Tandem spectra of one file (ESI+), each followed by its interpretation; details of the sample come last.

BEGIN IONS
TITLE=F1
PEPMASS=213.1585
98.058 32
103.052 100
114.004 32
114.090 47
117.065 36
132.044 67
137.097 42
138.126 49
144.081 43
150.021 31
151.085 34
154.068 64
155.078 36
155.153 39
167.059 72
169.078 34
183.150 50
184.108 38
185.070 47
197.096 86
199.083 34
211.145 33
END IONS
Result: Losses from the precursor: C2H5NO2 to 138.126. Fragments with one fitting formula: 155.153 C9H19N2+. No confident formula. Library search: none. Elutes at 228 s.

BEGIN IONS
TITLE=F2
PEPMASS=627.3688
169.134 20 C9H17N2O+
183.148 13 C10H19N2O+
197.128 45
198.132 6
199.107 12 C9H15N2O3+
211.144 31
217.118 71
218.119 6
228.171 6
294.181 15
310.213 14
311.214 7
312.192 39
313.193 12
318.166 37
383.266 9 C24H35N2O2+
393.250 12
411.260 59 C20H35N4O5+
412.264 17
528.303 15 C24H42N5O8+ loss of C5H9NO
609.368 6
627.371 100 C29H51N6O9+ precursor
END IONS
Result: Tentatively CCC(C)C(NC(=O)C1CCCN1C(=O)C(N)C(C)C)C(=O)NC(C(=O)N1CCCC1C(=O)NC(C(=O)O)C(C)O)C(C)O or a related isomer (C29H50N6O9, [M+H]+). Likely class: Polypeptides. Elutes at 227 s.
Structure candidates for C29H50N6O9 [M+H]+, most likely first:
  CCC(C)C(NC(=O)C1CCCN1C(=O)C(N)C(C)C)C(=O)NC(C(=O)N1CCCC1C(=O)NC(C(=O)O)C(C)O)C(C)O 0.38
  CC(C)CC(NC(=O)C1CCCN1C(=O)C(N)C(C)C)C(=O)NC(C(=O)N1CCCC1C(=O)NC(C(=O)O)C(C)O)C(C)O (in silico) 0.04
  not listed 0.58

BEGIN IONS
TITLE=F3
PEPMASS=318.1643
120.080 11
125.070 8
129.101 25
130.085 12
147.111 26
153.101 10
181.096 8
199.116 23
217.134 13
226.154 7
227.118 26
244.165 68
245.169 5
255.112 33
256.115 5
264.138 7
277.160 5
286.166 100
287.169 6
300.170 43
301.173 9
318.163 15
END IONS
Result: Ion formula probably C13H24N3O6+. This spectrum alone may not be enough to confirm it. Elutes at 197 s.

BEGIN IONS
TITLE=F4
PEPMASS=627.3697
169.133 20 C9H17N2O+
171.113 6 C8H15N2O2+
183.149 16 C10H19N2O+
197.128 48 C10H17N2O2+
198.132 6
199.107 9 C9H15N2O3+
211.144 22
215.138 6 C10H19N2O3+
217.118 58
218.122 6
268.165 7
292.202 5
294.181 12
310.213 17
312.191 39
318.166 39
383.266 14 C24H35N2O2+
393.250 11 C20H33N4O4+
411.261 61 C20H35N4O5+
412.264 15
528.305 10
627.371 100 C29H51N6O9+ precursor
END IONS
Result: Tentatively CCC(C)C(NC(=O)C1CCCN1C(=O)C(N)C(C)C)C(=O)NC(C(=O)N1CCCC1C(=O)NC(C(=O)O)C(C)O)C(C)O or a related isomer (C29H50N6O9, [M+H]+). Likely class: Polypeptides. Elutes at 235 s.
Structure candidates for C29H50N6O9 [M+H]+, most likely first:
  CCC(C)C(NC(=O)C1CCCN1C(=O)C(N)C(C)C)C(=O)NC(C(=O)N1CCCC1C(=O)NC(C(=O)O)C(C)O)C(C)O 0.38
  CC(C)CC(NC(=O)C1CCCN1C(=O)C(N)C(C)C)C(=O)NC(C(=O)N1CCCC1C(=O)NC(C(=O)O)C(C)O)C(C)O (in silico) 0.04
  not listed 0.58

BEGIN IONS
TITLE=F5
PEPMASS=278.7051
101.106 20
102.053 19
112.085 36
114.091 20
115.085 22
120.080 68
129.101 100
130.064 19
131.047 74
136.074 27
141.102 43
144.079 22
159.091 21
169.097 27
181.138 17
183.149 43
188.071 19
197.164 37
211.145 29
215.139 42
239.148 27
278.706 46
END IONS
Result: No confident formula. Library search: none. Elutes at 257 s.

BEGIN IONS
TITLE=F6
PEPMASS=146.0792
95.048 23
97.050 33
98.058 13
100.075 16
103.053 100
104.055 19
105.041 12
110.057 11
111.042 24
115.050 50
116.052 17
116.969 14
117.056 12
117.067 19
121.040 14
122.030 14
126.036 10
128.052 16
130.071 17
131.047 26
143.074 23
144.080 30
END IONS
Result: Losses from the precursor: H2O + NH3 to 111.042, 2 H2O to 110.057. No confident formula. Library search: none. Elutes at 366 s.

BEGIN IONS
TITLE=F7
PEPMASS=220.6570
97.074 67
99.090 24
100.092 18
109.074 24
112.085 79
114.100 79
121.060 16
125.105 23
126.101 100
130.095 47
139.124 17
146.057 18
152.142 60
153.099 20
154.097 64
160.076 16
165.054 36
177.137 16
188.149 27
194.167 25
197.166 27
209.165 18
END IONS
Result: No confident formula. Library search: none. Elutes at 271 s.

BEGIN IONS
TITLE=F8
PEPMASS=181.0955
97.967 15
98.057 6
115.051 4
118.041 5
125.070 100 C6H9N2O+ loss of C3H4O
126.073 8
153.101 15 C8H13N2O+ loss of CO
167.063 3
168.069 8
181.098 82
END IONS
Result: Ion formula probably C9H13N2O2+. A better scan would help confirm this. Elutes at 207 s.

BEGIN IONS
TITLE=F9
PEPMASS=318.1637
120.079 58 C8H10N+
125.070 44 C6H9N2O+
129.101 48 C6H13N2O+
130.064 30 C9H8N+
130.085 28 C6H12NO2+
135.090 9 C8H11N2+
147.111 35 C6H15N2O2+
153.102 32 C8H13N2O+
157.084 12 C8H13O3+
181.097 17 C9H13N2O2+
199.115 45
203.118 15 C12H15N2O+
217.134 10
227.117 36
228.122 10
244.165 81 C11H22N3O3+ loss of C2H2O3
245.126 10
245.164 10
255.113 32
286.167 13
300.171 100
301.174 27
END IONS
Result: Ion formula probably C13H24N3O6+. Elutes at 194 s.

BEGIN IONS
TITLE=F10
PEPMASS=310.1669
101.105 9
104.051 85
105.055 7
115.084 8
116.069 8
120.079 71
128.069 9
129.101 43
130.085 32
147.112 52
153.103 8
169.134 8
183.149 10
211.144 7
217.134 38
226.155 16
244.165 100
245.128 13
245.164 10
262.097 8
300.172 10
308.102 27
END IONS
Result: Fragments with one fitting formula: 116.069 C5H10NO2+, 115.084 C5H11N2O+, 101.105 C5H13N2+. No confident formula. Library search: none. Elutes at 237 s.

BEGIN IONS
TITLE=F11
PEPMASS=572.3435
98.058 8 C5H8NO+
120.079 9 C8H10N+
126.054 13 C6H8NO2+
169.134 45 C9H17N2O+
170.136 5
195.113 6
197.128 53 C10H17N2O2+
198.131 6
217.133 19 C13H17N2O+
230.115 5 C14H16NO2+
245.128 20
279.170 16
294.181 5
342.182 6 C19H24N3O3+
360.192 5 C19H26N3O4+
376.223 33
377.226 9
441.250 5
473.276 100 C25H37N4O5+ loss of C5H9NO
474.280 29
475.282 5
572.344 42 C30H46N5O6+ precursor
END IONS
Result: Tentatively CC(C)CC(NC(=O)C(Cc1ccccc1)NC(=O)C1CCCN1C(=O)C1CCCN1C(=O)C(N)C(C)C)C(=O)O or a related isomer (C30H45N5O6, [M+H]+). Elutes at 342 s.
Structure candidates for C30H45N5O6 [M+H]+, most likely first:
  CC(C)CC(NC(=O)C(Cc1ccccc1)NC(=O)C1CCCN1C(=O)C1CCCN1C(=O)C(N)C(C)C)C(=O)O 0.55
  CCC(C)C(NC(=O)C(Cc1ccccc1)NC(=O)C1CCCN1C(=O)C1CCCN1C(=O)C(N)C(C)C)C(=O)O (in silico) 0.05
  not listed 0.40

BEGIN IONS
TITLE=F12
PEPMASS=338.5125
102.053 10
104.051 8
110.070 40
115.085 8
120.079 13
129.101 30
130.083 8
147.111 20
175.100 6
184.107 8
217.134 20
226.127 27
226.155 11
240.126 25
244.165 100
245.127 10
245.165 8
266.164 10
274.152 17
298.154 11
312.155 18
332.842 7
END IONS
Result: Fragments with one fitting formula: 115.085 C5H11N2O+, 102.053 C4H8NO2+. No confident formula. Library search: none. Elutes at 216 s.

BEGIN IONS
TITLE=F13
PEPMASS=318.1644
120.079 55 C8H10N+
121.081 10
125.069 42 C6H9N2O+
129.101 30 C6H13N2O+
130.064 18 C9H8N+
130.086 32 C6H12NO2+
142.086 17 C7H12NO2+
147.113 55
148.061 13 C5H10NO4+
153.102 53 C8H13N2O+
157.082 16
181.097 22 C9H13N2O2+
199.116 26
217.133 10
227.118 66
244.166 100 C11H22N3O3+ loss of C2H2O3
245.094 14
245.130 17
255.112 34
286.167 20
300.170 87
301.173 19
END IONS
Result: Ion formula probably C13H24N3O6+. Elutes at 193 s.

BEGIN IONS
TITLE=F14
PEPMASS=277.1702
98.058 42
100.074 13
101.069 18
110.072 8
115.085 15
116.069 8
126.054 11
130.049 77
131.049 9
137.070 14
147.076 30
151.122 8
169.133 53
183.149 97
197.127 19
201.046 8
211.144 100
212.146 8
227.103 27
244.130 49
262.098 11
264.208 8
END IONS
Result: Fragments with one fitting formula: 116.069 C5H10NO2+, 115.085 C5H11N2O+, 101.069 C4H9N2O+. No confident formula. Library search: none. Elutes at 248 s.

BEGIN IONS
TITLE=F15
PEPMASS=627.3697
169.135 12
171.113 9 C8H15N2O2+
183.149 30 C10H19N2O+
197.128 41 C10H17N2O2+
198.132 8
211.144 18
215.139 10
217.118 70
292.201 6
294.180 20
310.214 16 C21H28NO+
312.192 28
313.194 9
318.165 36
319.169 9
383.267 11
393.247 15
411.260 70 C20H35N4O5+
412.264 12
528.301 11 C24H42N5O8+ loss of C5H9NO
609.355 7 C29H49N6O8+ loss of H2O
627.371 100 C29H51N6O9+ precursor
END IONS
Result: Tentatively CCC(C)C(NC(=O)C1CCCN1C(=O)C(N)C(C)C)C(=O)NC(C(=O)N1CCCC1C(=O)NC(C(=O)O)C(C)O)C(C)O or a related isomer (C29H50N6O9, [M+H]+). Likely class: Polypeptides. Elutes at 225 s.
Structure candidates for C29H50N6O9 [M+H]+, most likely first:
  CCC(C)C(NC(=O)C1CCCN1C(=O)C(N)C(C)C)C(=O)NC(C(=O)N1CCCC1C(=O)NC(C(=O)O)C(C)O)C(C)O 0.38
  CC(C)CC(NC(=O)C1CCCN1C(=O)C(N)C(C)C)C(=O)NC(C(=O)N1CCCC1C(=O)NC(C(=O)O)C(C)O)C(C)O (in silico) 0.04
  not listed 0.58

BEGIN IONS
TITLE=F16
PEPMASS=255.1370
105.067 36 C8H9+
107.048 24 C7H7O+
109.027 20 C6H5O2+
115.052 39 C9H7+
117.068 35 C9H9+
119.085 24 C9H11+
129.067 21 C10H9+
130.065 64
135.044 38 C8H7O2+
143.084 22 C11H11+
146.058 22
152.060 24
153.067 22 C12H9+
156.083 18
165.070 45 C13H9+ loss of C4H10O2
166.076 19
167.085 28 C13H11+ loss of C4H8O2
177.071 46
195.082 24
213.091 100 C14H13O2+ loss of C3H6
214.093 19
253.176 20
END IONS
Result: Ion formula probably C17H19O2+. Elutes at 387 s.
Structure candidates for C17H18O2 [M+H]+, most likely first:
  4-[(E)-2-(4-propan-2-ylphenyl)ethenyl]benzene-1,2-diol, CC(C)c1ccc(C=Cc2ccc(O)c(O)c2)cc1 0.14
  C=CCC12CCC(=O)C=C1CCc1cc(O)ccc12 0.06
  Benvitimod, CC(C)c1c(O)cc(C=Cc2ccccc2)cc1O 0.05
  5-[(E)-2-phenylethenyl]-4-propan-2-ylbenzene-1,3-diol, CC(C)c1c(O)cc(O)cc1C=Cc1ccccc1 0.03
  not listed 0.72

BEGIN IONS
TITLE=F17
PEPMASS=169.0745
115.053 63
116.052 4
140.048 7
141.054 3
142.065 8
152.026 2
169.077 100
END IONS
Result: Ranked ion formulas (unconfirmed): C11H9N2+ 0.92. The first would be C11H8N2 as [M+H]+. Assuming C11H9N2+: peaks explained: 142.065 C10H8N+, 140.048 C10H6N+, 115.053 C9H7+. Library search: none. Elutes at 223 s.

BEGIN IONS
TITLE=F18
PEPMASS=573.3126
112.085 7 C5H10N3+
116.069 2 C5H10NO2+
120.078 3 C8H10N+
155.080 7 C7H11N2O2+
157.108 5
169.108 7
197.103 6
214.128 2 C8H16N5O2+
217.133 5 C13H17N2O+
245.127 5
263.138 2
302.149 2
413.228 7
428.213 2
430.256 2
441.223 2
458.253 2
459.236 2
476.260 6 C22H34N7O5+ loss of C5H7NO
556.290 10
557.292 3
573.314 100 C27H41N8O6+ precursor
END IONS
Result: Composition C27H41N8O6+; not identified further. Likely class: Polypeptides. Elutes at 248 s.

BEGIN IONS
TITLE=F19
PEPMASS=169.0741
115.053 46 C9H7+ loss of C2H2N2
116.055 4
140.048 3 C10H6N+ loss of CH3N
141.056 4
142.064 6 C10H8N+ loss of HCN
143.065 1
169.076 100 C11H9N2+ precursor
END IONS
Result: [M+H]+ of C11H8N2; best candidate, uncertain: Norharman, c1ccc2c(c1)[nH]c1cnccc12. Likely class: Indoles and derivatives. Elutes at 230 s.
Structure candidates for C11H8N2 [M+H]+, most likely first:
  Norharman, c1ccc2c(c1)[nH]c1cnccc12 0.58
  5-Carboline, c1ccc2c(c1)[nH]c1ccncc12 0.05
  not listed 0.37

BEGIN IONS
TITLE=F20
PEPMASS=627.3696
169.133 21 C9H17N2O+
171.113 6 C8H15N2O2+
183.150 21
197.129 36 C15H17+
199.108 17
211.143 20 C11H19N2O2+
217.118 79
218.122 10
292.202 8
294.182 13 C20H24NO+
300.155 8
310.212 20
312.192 45
313.193 8
318.166 39
383.266 8 C24H35N2O2+
393.249 12 C20H33N4O4+
411.260 71 C20H35N4O5+
412.264 14
528.302 10 C24H42N5O8+ loss of C5H9NO
529.307 5
627.372 100 C29H51N6O9+ precursor
END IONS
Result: Tentatively CCC(C)C(NC(=O)C1CCCN1C(=O)C(N)C(C)C)C(=O)NC(C(=O)N1CCCC1C(=O)NC(C(=O)O)C(C)O)C(C)O or a related isomer (C29H50N6O9, [M+H]+). Likely class: Polypeptides. Elutes at 232 s.
Structure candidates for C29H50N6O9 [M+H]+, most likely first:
  CCC(C)C(NC(=O)C1CCCN1C(=O)C(N)C(C)C)C(=O)NC(C(=O)N1CCCC1C(=O)NC(C(=O)O)C(C)O)C(C)O 0.38
  CC(C)CC(NC(=O)C1CCCN1C(=O)C(N)C(C)C)C(=O)NC(C(=O)N1CCCC1C(=O)NC(C(=O)O)C(C)O)C(C)O (in silico) 0.04
  not listed 0.58

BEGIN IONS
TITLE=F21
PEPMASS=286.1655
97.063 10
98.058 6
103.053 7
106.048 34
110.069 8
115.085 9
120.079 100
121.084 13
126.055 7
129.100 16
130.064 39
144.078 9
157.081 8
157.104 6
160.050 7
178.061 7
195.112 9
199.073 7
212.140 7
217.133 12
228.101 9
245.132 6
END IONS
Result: Fragments with one fitting formula: 126.055 C6H8NO2+, 115.085 C5H11N2O+, 106.048 C3H8NO3+. No confident formula. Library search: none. Elutes at 201 s.

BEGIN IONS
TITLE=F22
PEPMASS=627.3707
169.134 15 C9H17N2O+
171.112 6 C8H15N2O2+
183.149 14 C10H19N2O+
197.129 27
199.108 7
211.145 17
215.138 6 C10H19N2O3+
217.118 69
218.122 8
292.205 4 C21H26N+
294.180 9
310.212 17
312.191 42
314.170 5
318.166 34
383.263 9
393.249 9 C20H33N4O4+
411.260 71 C20H35N4O5+
412.263 13
528.304 9
609.360 5 C29H49N6O8+ loss of H2O
627.370 100 C29H51N6O9+ precursor
END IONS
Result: Tentatively CCC(C)C(NC(=O)C1CCCN1C(=O)C(N)C(C)C)C(=O)NC(C(=O)N1CCCC1C(=O)NC(C(=O)O)C(C)O)C(C)O or a related isomer (C29H50N6O9, [M+H]+). Likely class: Polypeptides. Elutes at 229 s.
Structure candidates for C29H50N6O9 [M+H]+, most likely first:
  CCC(C)C(NC(=O)C1CCCN1C(=O)C(N)C(C)C)C(=O)NC(C(=O)N1CCCC1C(=O)NC(C(=O)O)C(C)O)C(C)O 0.38
  CC(C)CC(NC(=O)C1CCCN1C(=O)C(N)C(C)C)C(=O)NC(C(=O)N1CCCC1C(=O)NC(C(=O)O)C(C)O)C(C)O (in silico) 0.04
  not listed 0.58

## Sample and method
Organism or sample type: Photorhabdus
MS platform: impact
Preparation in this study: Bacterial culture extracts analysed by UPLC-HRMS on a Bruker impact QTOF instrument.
Data set: Xenorhabdus Photorhabdus GoetheUni
Tags: Xenorhabdus, Photorhabus
Repository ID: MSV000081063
